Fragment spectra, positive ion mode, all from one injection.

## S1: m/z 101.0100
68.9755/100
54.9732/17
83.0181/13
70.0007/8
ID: Likely inorganic or metal-containing ion. A better scan would help confirm this. Elutes at 97 s.

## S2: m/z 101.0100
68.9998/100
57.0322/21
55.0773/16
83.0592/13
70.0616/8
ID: Likely inorganic or metal-containing ion. A better scan would help confirm this. Elutes at 98 s.

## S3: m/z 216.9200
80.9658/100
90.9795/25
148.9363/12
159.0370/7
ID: Likely inorganic or metal-containing ion. A better scan would help confirm this. Elutes at 103 s.

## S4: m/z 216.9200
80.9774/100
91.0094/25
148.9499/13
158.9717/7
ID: Likely inorganic or metal-containing ion. Elutes at 104 s.

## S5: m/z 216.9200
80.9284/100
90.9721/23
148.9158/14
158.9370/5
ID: Likely inorganic or metal-containing ion. Elutes at 104 s.

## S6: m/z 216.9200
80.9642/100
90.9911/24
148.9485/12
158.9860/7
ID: Likely inorganic or metal-containing ion. A better scan would help confirm this. Elutes at 105 s.

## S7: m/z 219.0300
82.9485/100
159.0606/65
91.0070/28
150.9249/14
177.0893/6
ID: Likely inorganic or metal-containing ion. A better scan would help confirm this. Elutes at 106 s.

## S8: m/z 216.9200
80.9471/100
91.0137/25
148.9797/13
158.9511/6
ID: Likely inorganic or metal-containing ion. Elutes at 107 s.

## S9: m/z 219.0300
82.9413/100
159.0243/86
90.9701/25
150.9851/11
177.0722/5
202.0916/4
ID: Likely inorganic or metal-containing ion. A better scan would help confirm this. Elutes at 107 s.

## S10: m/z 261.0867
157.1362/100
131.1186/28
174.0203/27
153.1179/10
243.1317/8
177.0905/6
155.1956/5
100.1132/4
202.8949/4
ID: Composition C8H18N2NaO4S+; not identified further. A better scan would help confirm this. Some main peaks are unassigned, so the spectrum may be mixed. Elutes at 108 s.

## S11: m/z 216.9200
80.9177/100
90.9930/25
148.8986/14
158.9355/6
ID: Likely inorganic or metal-containing ion. A better scan would help confirm this. Elutes at 108 s.

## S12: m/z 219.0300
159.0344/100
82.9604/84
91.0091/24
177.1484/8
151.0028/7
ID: Likely inorganic or metal-containing ion. A better scan would help confirm this. Elutes at 108 s.

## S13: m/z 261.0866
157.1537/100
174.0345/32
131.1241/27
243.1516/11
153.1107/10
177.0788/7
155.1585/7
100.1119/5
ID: Composition C8H18N2NaO4S+; not identified further. A better scan would help confirm this. Some main peaks are unassigned, so the spectrum may be mixed. Elutes at 108 s.

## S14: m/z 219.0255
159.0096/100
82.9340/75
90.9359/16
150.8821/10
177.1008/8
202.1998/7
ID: Likely inorganic or metal-containing ion. A better scan would help confirm this. Elutes at 109 s.

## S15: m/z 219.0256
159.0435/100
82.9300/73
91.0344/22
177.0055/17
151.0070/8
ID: Likely inorganic or metal-containing ion. A better scan would help confirm this. Elutes at 110 s.

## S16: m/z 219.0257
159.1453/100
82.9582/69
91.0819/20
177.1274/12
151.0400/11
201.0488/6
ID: Likely inorganic or metal-containing ion. A better scan would help confirm this. Elutes at 111 s.

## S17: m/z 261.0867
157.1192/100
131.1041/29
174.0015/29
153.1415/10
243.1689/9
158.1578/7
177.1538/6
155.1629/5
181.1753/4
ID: Composition C8H18N2NaO4S+; not identified further. A better scan would help confirm this. Elutes at 111 s.

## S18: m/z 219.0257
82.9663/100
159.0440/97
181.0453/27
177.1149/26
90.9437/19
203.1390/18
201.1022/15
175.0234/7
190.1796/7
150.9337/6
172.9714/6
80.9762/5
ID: Likely inorganic or metal-containing ion. A better scan would help confirm this. Elutes at 112 s.

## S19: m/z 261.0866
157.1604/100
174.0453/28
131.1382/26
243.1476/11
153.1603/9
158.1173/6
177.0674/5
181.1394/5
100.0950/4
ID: Composition C8H18N2NaO4S+; not identified further. A better scan would help confirm this. Some main peaks are unassigned, so the spectrum may be mixed. Elutes at 112 s.

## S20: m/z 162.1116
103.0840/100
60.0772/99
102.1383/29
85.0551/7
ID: Tentative composition C7H16NO3+. A better scan would help confirm this. Some main peaks are unassigned, so the spectrum may be mixed. Elutes at 112 s.

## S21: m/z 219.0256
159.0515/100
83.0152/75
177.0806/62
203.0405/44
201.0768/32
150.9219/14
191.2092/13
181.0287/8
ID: Likely inorganic or metal-containing ion. A better scan would help confirm this. Elutes at 112 s.

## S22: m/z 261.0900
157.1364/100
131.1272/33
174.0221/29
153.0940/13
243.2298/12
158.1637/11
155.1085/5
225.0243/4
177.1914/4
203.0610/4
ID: Tentative composition C8H18N2NaO4S+. A better scan would help confirm this. Some main peaks are unassigned, so the spectrum may be mixed. Elutes at 113 s.

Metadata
Organism: Homo sapiens
Instrument: LTQ Orbitrap Velos (Thermo Scientific)
Material: maternal plasma
Data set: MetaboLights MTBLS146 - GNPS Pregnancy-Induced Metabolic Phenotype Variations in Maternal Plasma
